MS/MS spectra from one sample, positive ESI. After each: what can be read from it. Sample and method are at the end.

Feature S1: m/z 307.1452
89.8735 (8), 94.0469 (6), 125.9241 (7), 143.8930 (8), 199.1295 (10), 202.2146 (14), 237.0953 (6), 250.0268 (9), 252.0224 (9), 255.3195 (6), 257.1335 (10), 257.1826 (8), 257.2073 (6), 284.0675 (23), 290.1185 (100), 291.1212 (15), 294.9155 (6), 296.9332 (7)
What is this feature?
Ion formula probably C19H19N2O2+. Retention time: 888 s.
Fragment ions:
290.1185: C19H16NO2+ loss of NH3

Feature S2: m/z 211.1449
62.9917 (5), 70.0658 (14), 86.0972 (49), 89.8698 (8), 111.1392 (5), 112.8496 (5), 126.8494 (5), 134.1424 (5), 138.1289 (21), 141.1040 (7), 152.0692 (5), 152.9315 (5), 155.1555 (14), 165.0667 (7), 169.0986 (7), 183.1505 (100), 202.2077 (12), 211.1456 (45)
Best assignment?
Likely formula C11H18N2O2 ([M+H]+, ion C11H19N2O2+). Retention time: 441 s.
Fragment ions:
70.0658: C4H8N+
86.0972: C5H12N+
138.1289: C9H16N+ loss of C2H3NO2
155.1555: C9H19N2+ loss of C2O2
183.1505: C10H19N2O+ loss of CO
211.1456: C11H19N2O2+ precursor
Ranked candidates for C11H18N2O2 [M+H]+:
Cyclo(proline-leucine), CC(C)CC1NC(=O)C2CCCN2C1=O: 0.25
none of these: 0.75

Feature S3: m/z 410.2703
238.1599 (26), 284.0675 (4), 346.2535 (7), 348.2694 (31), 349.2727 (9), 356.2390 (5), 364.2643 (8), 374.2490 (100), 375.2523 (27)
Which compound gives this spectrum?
Ion formula probably C26H36NO3+. Retention time: 1732 s.
Fragment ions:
238.1599: C17H20N+
346.2535: C25H32N+ loss of CH2O2 + H2O
348.2694: C25H34N+ loss of CH2O3
356.2390: C26H30N+ loss of 3 H2O
364.2643: C25H34NO+ loss of CH2O2
374.2490: C26H32NO+ loss of 2 H2O

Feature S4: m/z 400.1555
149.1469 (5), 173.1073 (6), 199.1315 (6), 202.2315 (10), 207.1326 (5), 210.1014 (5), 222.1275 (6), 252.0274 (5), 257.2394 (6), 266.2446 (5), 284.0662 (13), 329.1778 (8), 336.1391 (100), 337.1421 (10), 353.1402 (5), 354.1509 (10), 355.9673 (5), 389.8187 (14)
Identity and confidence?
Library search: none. No formula scored well. Losses from the precursor: CH2O2 + H2O to 336.1391. By mass alone: 173.1073 C11H13N2+. Retention time: 1119 s.

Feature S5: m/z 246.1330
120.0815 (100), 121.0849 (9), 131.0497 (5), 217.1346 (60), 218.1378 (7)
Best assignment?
Ion formula probably C14H17N2O2+. The selected precursor is its M+1 isotope peak. Retention time: 488 s.

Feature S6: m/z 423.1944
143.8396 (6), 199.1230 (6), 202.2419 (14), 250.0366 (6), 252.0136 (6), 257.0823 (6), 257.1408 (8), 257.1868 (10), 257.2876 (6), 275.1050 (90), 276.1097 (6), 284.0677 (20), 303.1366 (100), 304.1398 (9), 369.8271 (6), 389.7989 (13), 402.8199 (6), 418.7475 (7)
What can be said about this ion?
Ion formula probably C25H23N6O+. Retention time: 1591 s.
Fragment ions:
199.1230: C13H15N2+
257.0823: C16H9N4+
257.1408: C14H17N4O+
275.1050: C15H11N6+
303.1366: C17H15N6+

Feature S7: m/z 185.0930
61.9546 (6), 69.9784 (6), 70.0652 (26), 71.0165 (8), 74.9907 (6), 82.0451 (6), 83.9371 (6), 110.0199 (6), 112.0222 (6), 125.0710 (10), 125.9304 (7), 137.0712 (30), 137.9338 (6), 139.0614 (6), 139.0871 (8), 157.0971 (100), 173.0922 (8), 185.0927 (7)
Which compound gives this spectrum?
Ion formula probably C8H13N2O3+. This spectrum alone may not be enough to confirm it. Retention time: 145 s.
Fragment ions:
70.0652: C4H8N+
125.0710: C6H9N2O+ loss of C2H4O2
137.0712: C7H9N2O+ loss of CH4O2
139.0871: C7H11N2O+ loss of CH2O2
157.0971: C7H13N2O2+ loss of CO
185.0927: C8H13N2O3+ precursor
Ranked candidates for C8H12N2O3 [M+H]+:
O=C1NC(CO)C(=O)N2CCCC12: 0.27
O=C1C(CO)NC(=O)N2CCCC12: 0.03
none of these: 0.70

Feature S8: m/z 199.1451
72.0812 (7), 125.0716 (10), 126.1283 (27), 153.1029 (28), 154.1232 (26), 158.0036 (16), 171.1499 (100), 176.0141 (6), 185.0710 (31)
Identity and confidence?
Likely formula C10H18N2O2 ([M+H]+, ion C10H19N2O2+). Retention time: 371 s.
Fragment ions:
72.0812: C4H10N+
125.0716: C6H9N2O+ loss of C4H10O
126.1283: C8H16N+ loss of C2H3NO2
153.1029: C8H13N2O+ loss of C2H6O
154.1232: C9H16NO+ loss of CH3NO
171.1499: C9H19N2O+ loss of CO
Ranked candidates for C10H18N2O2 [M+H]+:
3,6-Diisopropylpiperazine-2,5-dione, CC(C)C1NC(=O)C(C(C)C)NC1=O: 0.30
none of these: 0.70

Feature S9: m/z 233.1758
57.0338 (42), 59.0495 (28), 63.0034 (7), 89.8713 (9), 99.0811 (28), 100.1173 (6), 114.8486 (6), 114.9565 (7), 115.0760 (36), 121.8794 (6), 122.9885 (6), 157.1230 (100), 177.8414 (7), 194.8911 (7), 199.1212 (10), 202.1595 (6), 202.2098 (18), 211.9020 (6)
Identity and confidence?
Ion formula probably C12H25O4+. This spectrum alone may not be enough to confirm it. Retention time: 696 s.
Fragment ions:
57.0338: C3H5O+
59.0495: C3H7O+
99.0811: C6H11O+
115.0760: C6H11O2+
157.1230: C9H17O2+ loss of C3H8O2

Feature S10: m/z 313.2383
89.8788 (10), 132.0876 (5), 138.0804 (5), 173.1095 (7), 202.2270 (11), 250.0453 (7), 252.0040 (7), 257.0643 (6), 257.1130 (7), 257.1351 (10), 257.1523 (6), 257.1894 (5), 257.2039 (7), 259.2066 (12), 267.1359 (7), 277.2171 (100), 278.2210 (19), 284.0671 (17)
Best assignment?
Likely formula C18H32O4 ([M+H]+, ion C18H33O4+). Retention time: 1081 s.
Fragment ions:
259.2066: C18H27O+ loss of 3 H2O
277.2171: C18H29O2+ loss of 2 H2O

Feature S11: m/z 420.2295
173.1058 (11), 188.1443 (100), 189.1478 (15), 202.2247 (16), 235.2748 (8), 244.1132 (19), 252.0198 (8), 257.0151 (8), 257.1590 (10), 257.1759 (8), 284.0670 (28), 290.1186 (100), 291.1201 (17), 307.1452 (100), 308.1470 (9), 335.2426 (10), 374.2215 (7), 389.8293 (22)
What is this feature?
Likely formula C25H29N3O3 ([M+H]+, ion C25H30N3O3+). Retention time: 1011 s.
Fragment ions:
188.1443: C13H18N+
244.1132: C18H14N+
290.1186: C19H16NO2+
307.1452: C19H19N2O2+

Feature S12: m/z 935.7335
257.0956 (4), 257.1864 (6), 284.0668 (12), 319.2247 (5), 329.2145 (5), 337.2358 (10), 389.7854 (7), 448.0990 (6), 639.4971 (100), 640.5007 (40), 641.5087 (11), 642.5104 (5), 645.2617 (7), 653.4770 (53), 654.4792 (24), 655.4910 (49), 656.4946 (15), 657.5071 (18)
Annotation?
Ion formula probably C57H100NaO8+. Retention time: 2033 s.
Fragment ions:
257.0956: C19H13O+
319.2247: C18H32NaO3+
337.2358: C18H34NaO4+
655.4910: C39H68NaO6+
657.5071: C39H70NaO6+

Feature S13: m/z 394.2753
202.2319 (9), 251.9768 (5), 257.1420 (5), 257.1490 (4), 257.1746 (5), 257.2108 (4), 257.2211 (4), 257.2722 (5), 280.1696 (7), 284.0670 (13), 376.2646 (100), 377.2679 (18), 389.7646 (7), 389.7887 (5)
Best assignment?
Ion formula probably C26H36NO2+. Retention time: 1210 s.
Fragment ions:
280.1696: C19H22NO+
376.2646: C26H34NO+ loss of H2O

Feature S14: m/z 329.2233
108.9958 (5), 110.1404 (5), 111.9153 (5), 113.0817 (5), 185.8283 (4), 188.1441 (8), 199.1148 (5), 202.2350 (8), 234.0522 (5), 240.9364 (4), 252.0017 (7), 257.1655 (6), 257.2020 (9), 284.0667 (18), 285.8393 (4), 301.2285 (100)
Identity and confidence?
Ion formula probably C20H29N2O2+. Retention time: 1232 s.
Fragment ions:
188.1441: C13H18N+
257.1655: C16H21N2O+ loss of C4H8O
257.2020: C17H25N2+ loss of C3H4O2
301.2285: C19H29N2O+ loss of CO

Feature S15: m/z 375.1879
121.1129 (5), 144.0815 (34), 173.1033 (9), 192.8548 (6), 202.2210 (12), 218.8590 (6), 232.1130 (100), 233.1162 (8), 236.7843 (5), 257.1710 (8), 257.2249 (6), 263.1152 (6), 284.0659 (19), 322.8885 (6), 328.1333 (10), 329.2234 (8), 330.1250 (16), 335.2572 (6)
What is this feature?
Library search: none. No formula scored well. By mass alone: 173.1033 C6H13N4O2+, 144.0815 C10H10N+. Retention time: 941 s.

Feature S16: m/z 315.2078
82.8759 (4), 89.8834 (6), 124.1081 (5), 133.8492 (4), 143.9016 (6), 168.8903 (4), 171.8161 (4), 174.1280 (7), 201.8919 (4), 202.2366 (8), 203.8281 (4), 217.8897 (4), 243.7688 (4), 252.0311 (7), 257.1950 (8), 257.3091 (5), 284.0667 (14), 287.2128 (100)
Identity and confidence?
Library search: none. No formula scored well. Losses from the precursor: CO to 287.2128. By mass alone: 174.1280 C12H16N+. Retention time: 1152 s.

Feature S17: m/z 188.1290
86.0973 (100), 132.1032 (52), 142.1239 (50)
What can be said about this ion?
Ion formula probably C9H18NO3+. This spectrum alone may not be enough to confirm it. Retention time: 433 s.
Fragment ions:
86.0973: C5H12N+
132.1032: C6H14NO2+ loss of C3H4O

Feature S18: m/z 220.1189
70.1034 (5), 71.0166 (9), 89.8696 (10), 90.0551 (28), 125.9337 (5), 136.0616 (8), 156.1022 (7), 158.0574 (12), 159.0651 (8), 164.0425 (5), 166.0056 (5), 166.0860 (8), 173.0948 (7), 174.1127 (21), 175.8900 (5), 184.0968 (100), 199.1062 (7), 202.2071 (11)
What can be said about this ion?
[M+H]+ of C9H17NO5; a weak lead is pantothenic acid, CC(C)(CO)C(O)C(=O)NCCC(=O)O or something close to it. Retention time: 131 s.
Fragment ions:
90.0551: C3H8NO2+
136.0616: C4H10NO4+ loss of C5H8O
156.1022: C8H14NO2+ loss of CH2O2 + H2O
159.0651: C7H11O4+ loss of C2H7NO
166.0860: C9H12NO2+ loss of 3 H2O
174.1127: C8H16NO3+ loss of CH2O2
184.0968: C9H14NO3+ loss of 2 H2O
Ranked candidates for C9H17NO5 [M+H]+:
pantothenic acid, CC(C)(CO)C(O)C(=O)NCCC(=O)O: 0.49
2-[(2,4-dihydroxy-3,3-dimethylbutanoyl)amino]propanoic acid, CC(NC(=O)C(O)C(C)(C)CO)C(=O)O: 0.03
none of these: 0.48

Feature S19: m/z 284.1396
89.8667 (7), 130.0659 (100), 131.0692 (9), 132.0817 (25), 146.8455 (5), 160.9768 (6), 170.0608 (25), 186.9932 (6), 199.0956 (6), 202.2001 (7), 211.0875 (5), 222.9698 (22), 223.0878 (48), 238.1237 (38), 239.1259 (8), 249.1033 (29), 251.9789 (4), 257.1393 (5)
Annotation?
[M+H]+ of C16H17N3O2; probably cyclo(L-Trp-L-Pro), O=C1NC(Cc2c[nH]c3ccccc23)C(=O)N2CCCC12 or a near isomer. Likely class: Carboxylic acids and derivatives. A better scan would help confirm this. Retention time: 485 s.
Fragment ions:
130.0659: C9H8N+
132.0817: C9H10N+
170.0608: C11H8NO+
211.0875: C13H11N2O+ loss of C3H7NO
223.0878: C14H11N2O+ loss of C2H7NO
249.1033: C16H13N2O+ loss of H2O + NH3
Ranked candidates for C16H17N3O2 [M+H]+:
cyclo(L-Trp-L-Pro), O=C1NC(Cc2c[nH]c3ccccc23)C(=O)N2CCCC12: 0.88
none of these: 0.12

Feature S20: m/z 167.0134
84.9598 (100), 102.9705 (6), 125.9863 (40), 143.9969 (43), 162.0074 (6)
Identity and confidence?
Likely inorganic or metal-containing ion. Retention time: 2754 s.

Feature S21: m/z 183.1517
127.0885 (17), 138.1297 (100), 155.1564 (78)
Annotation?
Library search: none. No formula scored well. Losses from the precursor: CO to 155.1564, CH3NO to 138.1297, C4H8 to 127.0885. Retention time: 405 s.

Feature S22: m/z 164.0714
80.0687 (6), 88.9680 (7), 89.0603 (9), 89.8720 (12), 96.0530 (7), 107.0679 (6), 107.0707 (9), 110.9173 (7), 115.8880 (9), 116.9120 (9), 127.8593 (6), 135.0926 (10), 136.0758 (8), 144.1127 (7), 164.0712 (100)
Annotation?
Ion formula probably C9H10NO2+. A better scan would help confirm this. Retention time: 305 s.

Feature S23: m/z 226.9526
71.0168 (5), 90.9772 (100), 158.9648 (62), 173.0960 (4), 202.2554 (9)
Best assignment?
Likely inorganic or metal-containing ion. Retention time: 2225 s.

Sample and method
Sample origin: Pseudonocardia
Preparation in this study: Bacterial isolates cultured, extracted, and analysed by LC-MS on a Thermo Exactive mass spectrometer with Dionex UltiMate 3000 U-HPLC.
Strain: KRD185
Study: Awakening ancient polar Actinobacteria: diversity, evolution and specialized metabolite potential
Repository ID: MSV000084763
